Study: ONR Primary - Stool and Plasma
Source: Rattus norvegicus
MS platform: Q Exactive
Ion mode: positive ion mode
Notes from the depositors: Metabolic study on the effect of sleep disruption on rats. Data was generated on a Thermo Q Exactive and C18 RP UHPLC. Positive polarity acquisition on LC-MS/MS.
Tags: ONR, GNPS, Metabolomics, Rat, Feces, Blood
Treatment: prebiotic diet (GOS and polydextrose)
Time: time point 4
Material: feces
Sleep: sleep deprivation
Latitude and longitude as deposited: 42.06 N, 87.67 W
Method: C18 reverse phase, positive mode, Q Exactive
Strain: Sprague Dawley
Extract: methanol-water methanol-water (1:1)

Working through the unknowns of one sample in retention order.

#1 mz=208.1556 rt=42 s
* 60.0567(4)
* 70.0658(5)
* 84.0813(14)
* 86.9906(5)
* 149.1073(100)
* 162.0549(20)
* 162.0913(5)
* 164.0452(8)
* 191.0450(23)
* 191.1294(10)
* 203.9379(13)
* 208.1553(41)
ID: Ion C10H18N5+, likely [M+H]+ of C10H17N5; structure open. (p = 0.78).
Possible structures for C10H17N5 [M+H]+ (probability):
2-[4-(pyridin-2-ylamino)butyl]guanidine, NC(N)=NCCCCNc1ccccn1, p=0.16
Cc1cc(N)nc(CCCN=C(N)N)c1 (in silico), p=0.03
not listed, p=0.81
Peaks:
208.1553: C10H18N5+ (precursor)
191.1294: C10H15N4+ loss of NH3
149.1073: C9H13N2+ loss of CH5N3
84.0813: C5H10N+
70.0658: C4H8N+

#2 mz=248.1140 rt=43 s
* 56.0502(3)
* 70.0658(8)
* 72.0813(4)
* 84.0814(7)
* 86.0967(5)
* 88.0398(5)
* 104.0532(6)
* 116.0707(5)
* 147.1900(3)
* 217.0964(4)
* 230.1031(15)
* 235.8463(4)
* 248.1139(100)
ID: Losses from the precursor: H2O to 230.1031, C6H8O6 to 72.0813. By mass alone: 116.0707 C5H10NO2+, 88.0398 C3H6NO2+, 86.0967 C5H12N+, 84.0814 C5H10N+, 72.0813 C4H10N+, 70.0658 C4H8N+. No confident formula. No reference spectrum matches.

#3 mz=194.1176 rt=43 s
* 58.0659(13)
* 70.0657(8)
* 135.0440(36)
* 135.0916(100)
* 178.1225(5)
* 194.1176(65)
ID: Ion formula probably C11H16NO2+.

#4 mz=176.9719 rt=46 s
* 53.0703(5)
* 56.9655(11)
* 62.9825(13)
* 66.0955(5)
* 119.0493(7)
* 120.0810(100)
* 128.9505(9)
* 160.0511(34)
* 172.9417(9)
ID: Reads as inorganic or metal-containing ion. This scan alone may not settle the call. (p = 0.78)

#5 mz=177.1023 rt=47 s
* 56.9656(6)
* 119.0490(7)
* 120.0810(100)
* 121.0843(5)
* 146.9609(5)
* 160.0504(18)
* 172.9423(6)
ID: Composition C10H13N2O+; not identified further. This scan alone may not settle the call. (p = 0.94).
Possible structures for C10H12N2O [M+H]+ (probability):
2-amino-1-(2,3-dihydroindol-1-yl)ethanone, NCC(=O)N1CCc2ccccc21, p=0.10
not listed, p=0.90
Peaks:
120.0810: C8H10N+ loss of C2H3NO
119.0490: C8H7O+ loss of C2H6N2

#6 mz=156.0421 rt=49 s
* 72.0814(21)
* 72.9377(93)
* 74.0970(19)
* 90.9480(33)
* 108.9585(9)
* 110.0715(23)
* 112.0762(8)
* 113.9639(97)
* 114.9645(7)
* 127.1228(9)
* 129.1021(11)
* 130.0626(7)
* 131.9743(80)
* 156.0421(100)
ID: By mass alone: 72.0814 C4H10N+. No confident formula. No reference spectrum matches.

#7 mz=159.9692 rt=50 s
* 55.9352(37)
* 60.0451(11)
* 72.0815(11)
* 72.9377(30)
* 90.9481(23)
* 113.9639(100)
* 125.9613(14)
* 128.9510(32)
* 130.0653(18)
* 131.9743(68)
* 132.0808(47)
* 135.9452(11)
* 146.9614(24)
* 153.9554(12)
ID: Reads as inorganic or metal-containing ion. (p = 0.80)

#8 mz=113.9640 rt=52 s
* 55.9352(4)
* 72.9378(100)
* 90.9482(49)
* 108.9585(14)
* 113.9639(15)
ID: Reads as iron adduct ion (FeC2H4NO+). (p = 0.97)

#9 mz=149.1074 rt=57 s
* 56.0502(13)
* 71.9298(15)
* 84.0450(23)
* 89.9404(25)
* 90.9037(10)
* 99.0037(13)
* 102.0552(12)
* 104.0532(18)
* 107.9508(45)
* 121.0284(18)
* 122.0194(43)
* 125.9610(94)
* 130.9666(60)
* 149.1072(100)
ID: Ion formula probably C9H13N2+. This ion alone may not settle the call. Much of the strong signal is not assigned to this ion.

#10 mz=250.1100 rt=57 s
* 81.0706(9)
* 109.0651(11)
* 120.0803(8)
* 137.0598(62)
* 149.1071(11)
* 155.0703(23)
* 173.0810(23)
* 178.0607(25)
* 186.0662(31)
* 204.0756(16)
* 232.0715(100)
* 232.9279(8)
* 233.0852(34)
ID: Ion C10H20NO4S+, likely [M+NH4]+ of C10H16O4S; structure open.

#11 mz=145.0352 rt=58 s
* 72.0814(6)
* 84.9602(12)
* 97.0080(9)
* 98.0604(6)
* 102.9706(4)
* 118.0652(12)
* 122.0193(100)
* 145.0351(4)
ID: No confident formula. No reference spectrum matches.

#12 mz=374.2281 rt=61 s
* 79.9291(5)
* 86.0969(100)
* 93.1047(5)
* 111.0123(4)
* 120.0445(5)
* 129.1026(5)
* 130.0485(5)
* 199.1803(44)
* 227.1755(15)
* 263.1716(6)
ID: [M+H]+ of C17H31N3O6; a weak lead is Ile-Ile-Glu, CCC(C)C(N)C(=O)NC(C(=O)NC(CCC(=O)O)C(=O)O)C(C)CC or something close to it. (p = 0.51).
Possible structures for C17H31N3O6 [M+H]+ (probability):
Ile-Ile-Glu, CCC(C)C(N)C(=O)NC(C(=O)NC(CCC(=O)O)C(=O)O)C(C)CC, p=0.16
Leu-Leu-Glu, CC(C)CC(N)C(=O)NC(CC(C)C)C(=O)NC(CCC(=O)O)C(=O)O, p=0.10
Ile-Leu-Glu, CCC(C)C(N)C(=O)NC(CC(C)C)C(=O)NC(CCC(=O)O)C(=O)O, p=0.07
Leu-Ile-Glu, CCC(C)C(NC(=O)C(N)CC(C)C)C(=O)NC(CCC(=O)O)C(=O)O, p=0.05
not listed, p=0.62
Peaks:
227.1755: C12H23N2O2+
199.1803: C11H23N2O+
129.1026: C6H13N2O+
120.0445: C7H6NO+
86.0969: C5H12N+

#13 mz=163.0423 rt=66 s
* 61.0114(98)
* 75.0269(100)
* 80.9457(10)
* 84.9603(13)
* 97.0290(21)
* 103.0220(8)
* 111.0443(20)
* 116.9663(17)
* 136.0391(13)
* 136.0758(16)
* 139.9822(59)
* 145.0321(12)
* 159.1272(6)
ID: [M+H]+ of C6H10O3S; best candidate, uncertain: 5-methylsulfanyl-3-oxopentanoic acid, CSCCC(=O)CC(=O)O. (p = 0.53).
Possible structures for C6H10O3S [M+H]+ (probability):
5-methylsulfanyl-3-oxopentanoic acid, CSCCC(=O)CC(=O)O, p=0.53
not listed, p=0.47
Peaks:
145.0321: C6H9O2S+ loss of H2O
111.0443: C6H7O2+ loss of H4OS
103.0220: C4H7OS+ loss of C2H4O2
97.0290: C5H5O2+ loss of CH6OS
75.0269: C3H7S+ loss of C3H4O3
61.0114: C2H5S+

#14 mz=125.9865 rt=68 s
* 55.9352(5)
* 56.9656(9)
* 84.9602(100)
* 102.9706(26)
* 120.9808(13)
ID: Reads as calcium adduct ion (CaC3H4NO2+). (p = 0.65)

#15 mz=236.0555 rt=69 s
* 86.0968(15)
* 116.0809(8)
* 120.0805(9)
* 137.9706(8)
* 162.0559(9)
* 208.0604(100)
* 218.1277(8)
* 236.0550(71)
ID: Ion formula probably C11H10NO5+. (p = 0.76).
Peaks:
236.0550: C11H10NO5+ (precursor)
208.0604: C10H10NO4+ loss of CO
162.0559: C9H8NO2+ loss of C2H2O3
120.0805: C8H10N+

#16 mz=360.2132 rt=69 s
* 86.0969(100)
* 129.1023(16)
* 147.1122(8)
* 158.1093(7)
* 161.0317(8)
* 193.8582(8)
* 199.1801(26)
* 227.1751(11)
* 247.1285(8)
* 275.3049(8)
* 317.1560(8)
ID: Ion C16H30N3O6+, likely [M+H]+ of C16H29N3O6; structure open. (p = 0.96).
Possible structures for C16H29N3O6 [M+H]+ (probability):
Ile-Ile-Asp, CCC(C)C(N)C(=O)NC(C(=O)NC(CC(=O)O)C(=O)O)C(C)CC, p=0.11
Ile-Leu-Asp, CCC(C)C(N)C(=O)NC(CC(C)C)C(=O)NC(CC(=O)O)C(=O)O, p=0.09
Leu-Ile-Asp, CCC(C)C(NC(=O)C(N)CC(C)C)C(=O)NC(CC(=O)O)C(=O)O, p=0.08
Leu-Leu-Asp, CC(C)CC(N)C(=O)NC(CC(C)C)C(=O)NC(CC(=O)O)C(=O)O, p=0.06
not listed, p=0.66
Peaks:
247.1285: C10H19N2O5+
227.1751: C12H23N2O2+
199.1801: C11H23N2O+
147.1122: C6H15N2O2+
129.1023: C6H13N2O+
86.0969: C5H12N+

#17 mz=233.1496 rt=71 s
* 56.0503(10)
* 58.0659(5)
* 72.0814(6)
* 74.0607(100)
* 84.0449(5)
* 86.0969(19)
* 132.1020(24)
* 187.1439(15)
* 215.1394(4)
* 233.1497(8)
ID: Ion C10H21N2O4+, likely [M+H]+ of C10H20N2O4; structure open. Likely class: Carboxylic acids and derivatives. (p = 0.99).
Possible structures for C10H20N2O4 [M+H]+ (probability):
Threonylleucine, CC(C)CC(NC(=O)C(N)C(C)O)C(=O)O, p=0.30
Thr-Ile, CCC(C)C(NC(=O)C(N)C(C)O)C(=O)O, p=0.10
not listed, p=0.60
Peaks:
233.1497: C10H21N2O4+ (precursor)
215.1394: C10H19N2O3+ loss of H2O
187.1439: C9H19N2O2+ loss of CH2O2
132.1020: C6H14NO2+
86.0969: C5H12N+
84.0449: C4H6NO+
74.0607: C3H8NO+
72.0814: C4H10N+
58.0659: C3H8N+
56.0503: C3H6N+

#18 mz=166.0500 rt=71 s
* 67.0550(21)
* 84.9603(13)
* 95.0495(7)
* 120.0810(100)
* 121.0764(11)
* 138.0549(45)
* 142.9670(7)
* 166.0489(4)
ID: Composition C8H8NO3+; not identified further. This scan alone may not settle the call. Much of the strong signal is not assigned to this ion.

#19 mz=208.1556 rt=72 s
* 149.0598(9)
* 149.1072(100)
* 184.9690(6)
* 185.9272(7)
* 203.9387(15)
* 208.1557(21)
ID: Ion formula probably C10H18N5+. This spectrum alone may not be enough to confirm it. (p = 0.78).
Possible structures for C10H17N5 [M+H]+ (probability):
2-[4-(pyridin-2-ylamino)butyl]guanidine, NC(N)=NCCCCNc1ccccn1, p=0.12
not listed, p=0.88
Peaks:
208.1557: C10H18N5+ (precursor)
149.1072: C9H13N2+ loss of CH5N3

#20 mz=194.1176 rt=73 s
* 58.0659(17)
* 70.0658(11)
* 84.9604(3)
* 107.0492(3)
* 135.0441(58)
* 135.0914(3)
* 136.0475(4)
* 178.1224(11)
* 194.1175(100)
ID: [M]+ of C11H16NO2; best candidate, uncertain: (4-carboxyphenyl)methyl-trimethylazanium, C[N+](C)(C)Cc1ccc(C(=O)O)cc1. (p = 0.55).
Possible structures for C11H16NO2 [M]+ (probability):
(4-carboxyphenyl)methyl-trimethylazanium, C[N+](C)(C)Cc1ccc(C(=O)O)cc1, p=0.55
(3-carboxyphenyl)methyl-trimethylazanium, C[N+](C)(C)Cc1cccc(C(=O)O)c1, p=0.06
not listed, p=0.39
Peaks:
194.1175: C11H16NO2+ (precursor)
135.0441: C8H7O2+ loss of C3H9N
107.0492: C7H7O+ loss of C4H9NO
70.0658: C4H8N+
58.0659: C3H8N+

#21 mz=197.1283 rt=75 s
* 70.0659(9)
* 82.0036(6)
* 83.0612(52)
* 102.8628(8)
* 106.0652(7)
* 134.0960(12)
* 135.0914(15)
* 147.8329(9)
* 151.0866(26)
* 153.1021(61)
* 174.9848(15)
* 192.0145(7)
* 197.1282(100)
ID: Ion C10H17N2O2+, likely [M+H]+ of C10H16N2O2; structure open. (p = 0.87).
Possible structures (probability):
Risocaine, CCCOC(=O)c1ccc(N)cc1 as [M+NH4]+, p=0.12
2-methyl-1,3-bis(oxiran-2-ylmethyl)-2H-imidazole, CC1N(CC2CO2)C=CN1CC1CO1 as [M+H]+, p=0.03
not listed, p=0.85
Peaks:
197.1282: C10H17N2O2+ (precursor)
153.1021: C8H13N2O+ loss of C2H4O
151.0866: C8H11N2O+ loss of C2H6O
135.0914: C8H11N2+ loss of C2H6O2
134.0960: C9H12N+ loss of CH5NO2
106.0652: C7H8N+ loss of C3H9NO2
83.0612: C4H7N2+
70.0659: C4H8N+

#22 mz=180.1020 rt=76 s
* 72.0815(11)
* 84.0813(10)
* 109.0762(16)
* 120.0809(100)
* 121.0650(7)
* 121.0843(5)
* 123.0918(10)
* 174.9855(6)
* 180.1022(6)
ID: [M+H]+ of C10H13NO2; best candidate, uncertain: Methyl l-phenylalaninate, COC(=O)C(N)Cc1ccccc1. (p = 0.56).
Possible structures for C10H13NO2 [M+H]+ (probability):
Methyl l-phenylalaninate, COC(=O)C(N)Cc1ccccc1, p=0.56
not listed, p=0.44
Peaks:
180.1022: C10H14NO2+ (precursor)
121.0650: C8H9O+ loss of C2H5NO
120.0809: C8H10N+ loss of C2H4O2
84.0813: C5H10N+ loss of C5H4O2
72.0815: C4H10N+

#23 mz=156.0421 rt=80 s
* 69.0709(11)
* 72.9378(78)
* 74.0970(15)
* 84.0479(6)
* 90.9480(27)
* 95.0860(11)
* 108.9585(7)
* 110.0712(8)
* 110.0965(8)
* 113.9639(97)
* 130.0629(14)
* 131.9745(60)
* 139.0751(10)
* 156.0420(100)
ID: Ion formula probably C8H7NNaO+. This ion alone may not settle the call. Much of the strong signal is not assigned to this ion.

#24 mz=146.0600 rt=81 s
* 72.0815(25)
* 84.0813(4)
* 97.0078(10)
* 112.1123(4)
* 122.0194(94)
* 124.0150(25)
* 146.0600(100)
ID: Composition C9H8NO+; not identified further. Much of the strong signal is not assigned to this ion.

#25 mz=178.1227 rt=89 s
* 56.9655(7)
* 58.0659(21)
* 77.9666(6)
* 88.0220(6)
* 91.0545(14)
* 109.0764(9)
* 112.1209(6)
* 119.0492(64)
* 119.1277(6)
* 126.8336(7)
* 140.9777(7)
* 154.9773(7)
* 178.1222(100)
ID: Composition C11H16NO+; not identified further. This scan alone may not settle the call. (p = 0.98).
Possible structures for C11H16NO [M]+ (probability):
trimethyl(phenacyl)azanium, C[N+](C)(C)CC(=O)c1ccccc1, p=0.22
not listed, p=0.78
Peaks:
178.1222: C11H16NO+ (precursor)
119.0492: C8H7O+ loss of C3H9N
91.0545: C7H7+ loss of C4H9NO
58.0659: C3H8N+

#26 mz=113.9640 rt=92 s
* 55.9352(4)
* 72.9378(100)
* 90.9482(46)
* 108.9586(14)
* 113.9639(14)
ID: Reads as iron adduct ion (FeC2H4NO+). (p = 0.97)

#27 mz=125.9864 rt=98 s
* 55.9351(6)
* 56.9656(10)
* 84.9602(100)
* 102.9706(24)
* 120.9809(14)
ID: Reads as calcium adduct ion (CaC3H4NO2+). (p = 0.65)

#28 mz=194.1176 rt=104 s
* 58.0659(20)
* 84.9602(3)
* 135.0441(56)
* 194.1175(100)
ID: [M]+ of C11H16NO2; best candidate, uncertain: (4-carboxyphenyl)methyl-trimethylazanium, C[N+](C)(C)Cc1ccc(C(=O)O)cc1. (p = 0.57).
Possible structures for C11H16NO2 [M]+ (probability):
(4-carboxyphenyl)methyl-trimethylazanium, C[N+](C)(C)Cc1ccc(C(=O)O)cc1, p=0.57
(3-carboxyphenyl)methyl-trimethylazanium, C[N+](C)(C)Cc1cccc(C(=O)O)c1, p=0.06
not listed, p=0.37
Peaks:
194.1175: C11H16NO2+ (precursor)
135.0441: C8H7O2+ loss of C3H9N
58.0659: C3H8N+

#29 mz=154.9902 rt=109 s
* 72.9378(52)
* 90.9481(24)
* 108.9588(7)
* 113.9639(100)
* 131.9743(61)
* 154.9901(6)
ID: Reads as inorganic or metal-containing ion. (p = 0.80)
